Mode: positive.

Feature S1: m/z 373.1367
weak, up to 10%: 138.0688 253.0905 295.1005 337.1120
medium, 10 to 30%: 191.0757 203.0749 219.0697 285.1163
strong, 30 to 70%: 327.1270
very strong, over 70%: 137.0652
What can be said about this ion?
Formula candidates: C17H25O7S+ (score 0.11, explains 96%). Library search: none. Retention time: 245 s.

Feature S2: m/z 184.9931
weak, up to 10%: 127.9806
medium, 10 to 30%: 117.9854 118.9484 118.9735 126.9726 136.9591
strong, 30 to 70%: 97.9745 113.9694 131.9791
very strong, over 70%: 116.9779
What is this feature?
Likely inorganic or metal-containing ion. Retention time: 751 s.

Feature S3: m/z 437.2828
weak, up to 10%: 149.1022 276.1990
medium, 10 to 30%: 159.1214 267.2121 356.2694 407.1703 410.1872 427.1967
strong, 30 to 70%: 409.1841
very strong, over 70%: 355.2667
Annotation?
Tentative composition C27H42KO2+. This ion alone may not settle the call. Retention time: 329 s.

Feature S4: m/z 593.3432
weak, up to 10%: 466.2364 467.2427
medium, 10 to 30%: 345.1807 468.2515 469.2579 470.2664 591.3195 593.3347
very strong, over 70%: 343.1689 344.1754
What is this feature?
Ion C33H45N4O6+, likely [M+H]+ of C33H44N4O6; structure open. Likely class: Tetrapyrroles and derivatives. Retention time: 266 s.
Ranked candidates for C33H44N4O6 [M+H]+: CCC1=C(C)C(=O)NC1CC1=NC(=Cc2[nH]c(CC3NC(=O)C(CC)C3C)c(C)c2CCC(=O)O)C(CCC(=O)O)=C1C (in silico): 0.12 | CCC=C(C)C(Cc1[nH]c(C=C2N=C(CC3NC(=O)C(C)=C3CC)C(C)=C2CCC(=O)O)c(CCC(=O)O)c1C)NC=O: 0.04 | something else: 0.84
Fragment ions: 467.2427 C28H35O6+ | 468.2515 C26H34N3O5+ | 469.2579 C28H37O6+ | 470.2664 C26H36N3O5+ | 593.3347 C33H45N4O6+ (precursor)

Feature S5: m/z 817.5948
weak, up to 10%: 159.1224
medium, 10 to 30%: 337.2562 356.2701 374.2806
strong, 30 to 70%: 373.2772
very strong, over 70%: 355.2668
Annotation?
The ion is C48H81O10+. This scan alone may not settle the call. Retention time: 302 s.
Ranked candidates for C24H40O5 [2M+H]+: cholic acid, CC(CCC(=O)O)C1CCC2C3C(O)CC4CC(O)CCC4(C)C3CC(O)C12C: 0.30 | something else: 0.70
Fragment ions: 337.2562 C24H33O+ | 355.2668 C24H35O2+ | 373.2772 C24H37O3+

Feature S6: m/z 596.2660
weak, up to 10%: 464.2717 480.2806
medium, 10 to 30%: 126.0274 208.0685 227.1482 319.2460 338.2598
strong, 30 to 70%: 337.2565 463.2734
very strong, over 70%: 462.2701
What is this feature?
Tentatively 3-Sulfocholyltaurine, CC(CCC(=O)NCCS(=O)(=O)O)C1CCC2C3C(O)CC4CC(OS(=O)(=O)O)CCC4(C)C3CC(O)C12C or a related isomer (C26H45NO10S2, [M+H]+). Likely class: Steroids and steroid derivatives. Retention time: 250 s.
Ranked candidates for C26H45NO10S2 [M+H]+: 3-Sulfocholyltaurine, CC(CCC(=O)NCCS(=O)(=O)O)C1CCC2C3C(O)CC4CC(OS(=O)(=O)O)CCC4(C)C3CC(O)C12C: 0.40 | CC(CCC(=O)NCCS(=O)(=O)O)C1CCC2C3C(OS(=O)(=O)O)CC4CC(O)CCC4(C)C3CC(O)C12C: 0.13 | CC(CCC(=O)NCCS(=O)(=O)O)C1CCC2C3C(OS(=O)(=O)O)C(O)C4CC(O)CCC4(C)C3CCC12C: 0.06 | something else: 0.41
Fragment ions: 227.1482 C13H23OS+

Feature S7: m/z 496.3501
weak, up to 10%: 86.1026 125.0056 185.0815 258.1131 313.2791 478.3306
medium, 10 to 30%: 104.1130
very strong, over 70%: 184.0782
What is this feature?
Formula candidates: C24H50NO9+ (score 0.18, explains 53%). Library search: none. Retention time: 395 s.

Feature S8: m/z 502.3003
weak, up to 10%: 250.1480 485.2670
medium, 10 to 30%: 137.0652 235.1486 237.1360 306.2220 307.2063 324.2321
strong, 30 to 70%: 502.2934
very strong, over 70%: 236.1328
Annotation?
Formula candidates: C29H44NO4S+ (score 0.24, explains 88%). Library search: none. Retention time: 214 s.

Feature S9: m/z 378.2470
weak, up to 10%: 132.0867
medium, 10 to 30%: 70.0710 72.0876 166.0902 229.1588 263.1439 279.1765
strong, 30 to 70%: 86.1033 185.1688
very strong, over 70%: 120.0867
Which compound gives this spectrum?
No formula scored well. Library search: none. Retention time: 228 s.

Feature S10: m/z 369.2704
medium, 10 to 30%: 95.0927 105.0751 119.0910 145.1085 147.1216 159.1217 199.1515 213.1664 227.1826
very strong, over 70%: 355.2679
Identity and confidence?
Formula candidates: C19H37N4OS+ (score 0.13, explains 74%). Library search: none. Retention time: 336 s.

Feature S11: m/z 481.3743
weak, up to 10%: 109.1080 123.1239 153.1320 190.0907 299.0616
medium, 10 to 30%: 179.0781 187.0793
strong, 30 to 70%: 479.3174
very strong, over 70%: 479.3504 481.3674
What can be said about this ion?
Likely siloxane background ion. This scan alone may not settle the call. Retention time: 475 s.

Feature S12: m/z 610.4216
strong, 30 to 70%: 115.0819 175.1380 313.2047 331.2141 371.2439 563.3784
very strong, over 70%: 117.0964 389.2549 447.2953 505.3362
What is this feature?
No formula scored well. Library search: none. Retention time: 560 s.

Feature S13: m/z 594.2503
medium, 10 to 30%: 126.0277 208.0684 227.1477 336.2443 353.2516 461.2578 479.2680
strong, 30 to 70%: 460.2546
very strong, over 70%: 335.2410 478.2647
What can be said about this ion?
Ion C26H44NO10S2+, likely [M+H]+ of C26H43NO10S2; structure open. Likely class: Steroids and steroid derivatives. Retention time: 246 s.
Ranked candidates for C26H43NO10S2 [M+H]+: CC(CCC(=O)NCCS(=O)(=O)O)C1CCC2C3C(=O)CC4CC(OS(=O)(=O)O)CCC4(C)C3CC(O)C12C (in silico): 0.04 | CC(CCC(=O)NCCS(=O)(=O)O)C1CCC2C3C(OS(=O)(=O)O)CC4CC(=O)CCC4(C)C3CC(O)C12C (in silico): 0.03 | CC(CCC(=O)NCCS(=O)(=O)O)C1CCC2C3C(O)CC4CC(=O)CCC4(C)C3CC(OS(=O)(=O)O)C12C (in silico): 0.03 | something else: 0.90
Fragment ions: 227.1477 C13H23OS+

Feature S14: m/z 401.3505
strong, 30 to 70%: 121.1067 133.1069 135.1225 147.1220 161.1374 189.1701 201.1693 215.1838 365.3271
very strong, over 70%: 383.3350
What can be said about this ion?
Mass differences fit 2 H2O to 365.3271. No formula scored well. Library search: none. Retention time: 358 s.

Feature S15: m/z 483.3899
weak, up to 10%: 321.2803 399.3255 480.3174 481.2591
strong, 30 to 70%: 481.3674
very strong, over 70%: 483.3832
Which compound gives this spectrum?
Formula candidates: C32H51O3+ (score 0.13, explains 60%). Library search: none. Retention time: 480 s.

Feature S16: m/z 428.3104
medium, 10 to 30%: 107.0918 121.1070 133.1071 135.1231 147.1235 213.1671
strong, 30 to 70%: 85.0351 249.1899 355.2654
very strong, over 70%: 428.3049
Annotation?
Small ions: 147.1235 C5H15N4O+. No formula scored well. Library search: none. Retention time: 311 s.

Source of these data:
Organism or sample type: Mus musculus
MS platform: impact
Time: day 28 post-infection
Extract: 50% methanol
Health: Chagas disease (infected)
Method: LC-MS C18 positive ESI, maXis Impact
Material: feces
Latitude and longitude as deposited: 32.84 N, 117.26 W
Treatment: Trypanosoma cruzi infection (CL+Luc)
Infection phase: post
Tags: Chagas, fecal, Trypanosoma cruzi
MassIVE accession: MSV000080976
